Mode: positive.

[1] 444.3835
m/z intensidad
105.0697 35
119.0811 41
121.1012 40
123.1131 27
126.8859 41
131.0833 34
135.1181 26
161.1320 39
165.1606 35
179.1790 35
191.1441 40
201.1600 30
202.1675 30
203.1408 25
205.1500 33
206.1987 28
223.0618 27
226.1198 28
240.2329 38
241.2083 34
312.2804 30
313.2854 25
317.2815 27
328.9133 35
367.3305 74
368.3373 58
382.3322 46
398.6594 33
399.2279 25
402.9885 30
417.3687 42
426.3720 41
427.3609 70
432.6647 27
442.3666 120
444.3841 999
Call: Best ion formula, uncertain: C29H50NO2+. tR 581 s.

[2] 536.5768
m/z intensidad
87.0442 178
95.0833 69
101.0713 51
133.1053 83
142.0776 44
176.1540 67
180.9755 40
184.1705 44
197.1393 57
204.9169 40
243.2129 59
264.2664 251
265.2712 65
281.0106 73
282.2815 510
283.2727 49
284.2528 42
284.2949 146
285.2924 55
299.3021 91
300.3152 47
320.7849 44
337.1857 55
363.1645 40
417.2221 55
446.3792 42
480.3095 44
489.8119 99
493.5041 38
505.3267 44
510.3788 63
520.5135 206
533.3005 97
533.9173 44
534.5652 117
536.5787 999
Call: Fragments with one fitting formula: 101.0713 C4H9N2O+, 87.0442 C4H7O2+. tR 593 s.

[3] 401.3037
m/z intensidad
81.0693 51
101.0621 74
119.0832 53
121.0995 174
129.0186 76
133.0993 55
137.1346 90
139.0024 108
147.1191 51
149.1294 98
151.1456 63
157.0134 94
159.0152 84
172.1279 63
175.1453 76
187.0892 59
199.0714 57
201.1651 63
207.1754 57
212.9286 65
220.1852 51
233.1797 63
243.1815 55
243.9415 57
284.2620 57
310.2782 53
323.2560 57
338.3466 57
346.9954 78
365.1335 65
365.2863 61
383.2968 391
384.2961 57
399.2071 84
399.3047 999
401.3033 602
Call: Best ion formula, uncertain: C26H41O3+. A better scan would help confirm this. Much of the strong signal is not assigned to this ion. tR 407 s.

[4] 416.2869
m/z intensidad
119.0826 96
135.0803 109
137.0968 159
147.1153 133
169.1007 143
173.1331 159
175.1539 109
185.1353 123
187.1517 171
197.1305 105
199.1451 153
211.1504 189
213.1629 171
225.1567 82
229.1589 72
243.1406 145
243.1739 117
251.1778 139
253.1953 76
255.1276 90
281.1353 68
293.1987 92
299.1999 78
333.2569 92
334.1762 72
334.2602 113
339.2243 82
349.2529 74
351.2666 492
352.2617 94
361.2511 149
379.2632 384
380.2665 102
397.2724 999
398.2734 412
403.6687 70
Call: Fragments with one fitting formula: 169.1007 C13H13+, 147.1153 C11H15+, 135.0803 C9H11O+. tR 335 s.

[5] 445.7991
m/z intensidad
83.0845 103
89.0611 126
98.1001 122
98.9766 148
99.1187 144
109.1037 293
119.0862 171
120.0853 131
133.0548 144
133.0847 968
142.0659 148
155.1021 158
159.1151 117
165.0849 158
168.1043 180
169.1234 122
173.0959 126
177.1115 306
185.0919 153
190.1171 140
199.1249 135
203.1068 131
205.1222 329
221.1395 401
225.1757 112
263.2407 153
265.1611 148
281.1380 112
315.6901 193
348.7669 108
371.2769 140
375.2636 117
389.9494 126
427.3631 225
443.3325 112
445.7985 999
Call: Fragments with one fitting formula: 83.0845 C6H11+. tR 449 s.

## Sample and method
Organism or sample type: Homo sapiens
MS platform: maXis impact HD
Extract: 90% ethanol-water
Method: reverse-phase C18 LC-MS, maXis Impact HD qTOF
Material: stool (fecal swab)
Dataset: American Gut Phase 1 - Metabolomics
Tags: human, stool, fecal, metabolome
Accession: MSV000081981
